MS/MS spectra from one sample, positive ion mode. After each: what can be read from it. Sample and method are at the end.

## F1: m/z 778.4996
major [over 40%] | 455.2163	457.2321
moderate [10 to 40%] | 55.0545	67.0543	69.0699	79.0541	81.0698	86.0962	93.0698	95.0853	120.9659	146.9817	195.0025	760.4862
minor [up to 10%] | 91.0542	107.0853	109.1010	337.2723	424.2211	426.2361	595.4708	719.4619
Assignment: Fragments with one fitting formula: 109.1010 C8H13+, 107.0853 C8H11+, 95.0853 C7H11+, 93.0698 C7H9+, 91.0542 C7H7+, 86.0962 C5H12N+, 81.0698 C6H9+, 79.0541 C6H7+, 69.0699 C5H9+, 67.0543 C5H7+, 55.0545 C4H7+. Energy setting: 27.5.

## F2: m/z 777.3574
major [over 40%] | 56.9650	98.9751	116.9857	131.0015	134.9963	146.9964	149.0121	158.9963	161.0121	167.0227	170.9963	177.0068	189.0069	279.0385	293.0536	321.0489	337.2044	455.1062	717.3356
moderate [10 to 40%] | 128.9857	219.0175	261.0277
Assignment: Precursor loses C2H4O2 to 717.3356. Energy setting: 27.5.

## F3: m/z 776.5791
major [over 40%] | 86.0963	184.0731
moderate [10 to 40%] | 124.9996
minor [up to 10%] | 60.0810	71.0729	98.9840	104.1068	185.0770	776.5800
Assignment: Likely formula C42H82NO9P ([M+H]+, ion C42H83NO9P+). Confidence 0.85. Energy setting: 27.5.
Fragment ions: m/z 60.0810 C3H10N+ | m/z 86.0963 C5H12N+ | m/z 98.9840 H4O4P+ | m/z 124.9996 C2H6O4P+ | m/z 184.0731 C5H15NO4P+ | m/z 776.5800 C42H83NO9P+ precursor

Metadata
Species named by the depositors: Triticum aestivum
Acquired on: Q Exactive
Study: Reference metabolome of Triticum aestivum, several tissues, redundant spectra removed
